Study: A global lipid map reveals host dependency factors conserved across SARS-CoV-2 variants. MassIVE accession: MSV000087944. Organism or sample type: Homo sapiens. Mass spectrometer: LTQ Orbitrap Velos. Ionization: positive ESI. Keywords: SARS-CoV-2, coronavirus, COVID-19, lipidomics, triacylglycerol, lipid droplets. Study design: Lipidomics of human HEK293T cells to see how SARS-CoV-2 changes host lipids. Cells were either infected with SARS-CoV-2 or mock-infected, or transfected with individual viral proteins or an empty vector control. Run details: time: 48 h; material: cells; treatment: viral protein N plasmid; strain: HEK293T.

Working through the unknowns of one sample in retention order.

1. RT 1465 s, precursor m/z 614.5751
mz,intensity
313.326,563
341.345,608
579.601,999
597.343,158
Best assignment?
Tentative composition C37H76NO5+. This scan alone may not settle the call. Much of the strong signal is not assigned to this ion.

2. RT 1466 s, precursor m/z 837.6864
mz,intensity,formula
146.983,146,C2H5NaO4P+
654.619,999,
655.623,81,
778.613,474,C44H86NNaO6P+
779.616,42,
837.686,47,C47H95N2NaO6P+ precursor
Best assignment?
Probably SM 42:1;O2, C47H95N2O6P, as [M+Na]+. (p = 0.83)

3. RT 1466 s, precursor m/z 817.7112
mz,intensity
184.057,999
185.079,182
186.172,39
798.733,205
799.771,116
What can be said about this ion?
Tentative composition C47H96N2O6P+. What was isolated is the M+2 isotope of that ion.

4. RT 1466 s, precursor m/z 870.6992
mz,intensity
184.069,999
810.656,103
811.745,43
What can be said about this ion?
Ion formula C50H97NO8P+; adduct and structure open. Much of the strong signal is not assigned to this ion.

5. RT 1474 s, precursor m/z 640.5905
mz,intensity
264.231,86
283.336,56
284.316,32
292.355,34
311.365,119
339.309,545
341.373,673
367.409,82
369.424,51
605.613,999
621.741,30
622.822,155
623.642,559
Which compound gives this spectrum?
Tentative composition C39H78NO5+. Much of the strong signal is not assigned to this ion.

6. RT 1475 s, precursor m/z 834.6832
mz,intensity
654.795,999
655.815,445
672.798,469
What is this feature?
Ion formula C48H93NNaO8+; adduct and structure open. Another ion of the same compound would help confirm this.

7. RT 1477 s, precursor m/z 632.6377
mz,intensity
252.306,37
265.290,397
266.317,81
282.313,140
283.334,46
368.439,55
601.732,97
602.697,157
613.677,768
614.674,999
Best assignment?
Tentative composition C42H82NO2+. This scan alone may not settle the call. Much of the strong signal is not assigned to this ion.

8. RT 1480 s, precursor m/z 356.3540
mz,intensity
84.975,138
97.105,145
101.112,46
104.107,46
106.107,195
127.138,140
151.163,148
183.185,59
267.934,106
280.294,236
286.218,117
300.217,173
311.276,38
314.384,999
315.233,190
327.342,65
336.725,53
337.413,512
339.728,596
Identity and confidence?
Ion formula C22H46NO2+; adduct and structure open. Much of the strong signal is not assigned to this ion.

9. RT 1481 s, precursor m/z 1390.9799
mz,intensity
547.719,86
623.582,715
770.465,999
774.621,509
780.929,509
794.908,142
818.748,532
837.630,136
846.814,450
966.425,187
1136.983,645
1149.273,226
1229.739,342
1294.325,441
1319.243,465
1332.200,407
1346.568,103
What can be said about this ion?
Tentative composition C75H142NO17P2+. This scan alone may not settle the call.

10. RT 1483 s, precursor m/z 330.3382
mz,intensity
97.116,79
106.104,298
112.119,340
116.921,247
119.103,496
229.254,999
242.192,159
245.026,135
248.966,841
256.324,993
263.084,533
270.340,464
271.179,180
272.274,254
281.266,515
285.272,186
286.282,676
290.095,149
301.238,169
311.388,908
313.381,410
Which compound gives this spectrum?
Ion formula C20H44NO2+; adduct and structure open. Much of the strong signal is not assigned to this ion.

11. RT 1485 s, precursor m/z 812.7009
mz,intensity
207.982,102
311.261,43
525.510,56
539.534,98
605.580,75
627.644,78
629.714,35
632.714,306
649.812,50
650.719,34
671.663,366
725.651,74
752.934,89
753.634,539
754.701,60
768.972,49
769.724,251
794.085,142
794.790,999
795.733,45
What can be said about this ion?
Tentative composition C48H94NO8+. Much of the strong signal is not assigned to this ion.

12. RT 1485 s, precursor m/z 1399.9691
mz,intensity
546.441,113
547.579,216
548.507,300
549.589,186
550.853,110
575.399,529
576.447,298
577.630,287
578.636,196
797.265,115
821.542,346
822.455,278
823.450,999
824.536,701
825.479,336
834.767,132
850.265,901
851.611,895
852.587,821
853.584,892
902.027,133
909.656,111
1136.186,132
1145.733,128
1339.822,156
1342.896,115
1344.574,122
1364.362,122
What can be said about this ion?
Tentative composition C77H141O17P2+. Another ion of the same compound would help confirm this. Much of the strong signal is not assigned to this ion.

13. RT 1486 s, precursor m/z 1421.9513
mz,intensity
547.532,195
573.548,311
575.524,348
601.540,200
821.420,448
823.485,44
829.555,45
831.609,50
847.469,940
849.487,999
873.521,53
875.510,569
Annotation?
Tentative composition C77H140NaO17P2+. Another ion of the same compound would help confirm this. Much of the strong signal is not assigned to this ion.

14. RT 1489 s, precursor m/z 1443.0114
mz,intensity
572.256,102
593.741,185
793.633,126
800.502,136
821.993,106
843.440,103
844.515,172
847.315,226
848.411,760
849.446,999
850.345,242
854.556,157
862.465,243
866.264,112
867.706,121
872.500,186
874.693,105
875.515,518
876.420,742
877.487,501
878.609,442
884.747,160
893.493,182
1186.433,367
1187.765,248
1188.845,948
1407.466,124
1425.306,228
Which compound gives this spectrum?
Tentative composition C79H146NO17P2+. Much of the strong signal is not assigned to this ion.

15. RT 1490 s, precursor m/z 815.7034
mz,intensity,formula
184.038,999,C4H11NO5P+
653.730,113,
797.742,220,
Annotation?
Tentatively the lipid SM 42:1;O2 (C47H95N2O6P, [M+H]+). This scan alone may not settle the call. (p = 0.59)

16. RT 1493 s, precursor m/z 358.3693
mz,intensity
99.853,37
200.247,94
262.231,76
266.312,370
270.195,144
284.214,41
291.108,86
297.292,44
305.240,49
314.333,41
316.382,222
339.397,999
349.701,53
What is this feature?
Tentative composition C22H48NO2+. Much of the strong signal is not assigned to this ion.

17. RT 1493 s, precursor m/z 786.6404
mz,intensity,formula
95.086,30,
97.102,31,
184.074,259,C5H15NO4P+
294.317,68,C20H40N+
313.276,53,C19H37O3+
321.317,43,C22H41O+
367.322,40,C23H43O3+
392.295,150,C20H43NO4P+
395.354,999,C25H47O3+
423.386,107,C27H51O3+
Identity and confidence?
Tentatively the lipid PE O-40:2 (C45H88NO7P, [M+H]+). (p = 0.55)

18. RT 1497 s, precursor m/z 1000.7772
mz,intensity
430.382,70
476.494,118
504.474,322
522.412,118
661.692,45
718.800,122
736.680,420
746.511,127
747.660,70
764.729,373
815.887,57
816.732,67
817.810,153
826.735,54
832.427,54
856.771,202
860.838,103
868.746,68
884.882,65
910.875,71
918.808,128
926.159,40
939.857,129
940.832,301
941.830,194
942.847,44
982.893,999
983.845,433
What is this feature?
Tentative composition C60H107NO8P+. This scan alone may not settle the call.

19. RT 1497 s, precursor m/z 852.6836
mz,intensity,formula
97.102,76,C7H13+
111.117,41,C8H15+
146.982,687,C2H5NaO4P+
184.074,51,
647.637,482,C43H83O3+
668.635,398,C43H83NNaO2+
669.628,403,
792.625,212,
793.613,999,C45H87NaO7P+
852.696,142,
Identity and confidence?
Ion C48H96NNaO7P+, likely [M+Na]+ of C48H96NO7P; structure open. Likely class: Glycerophospholipids. (p = 0.76)
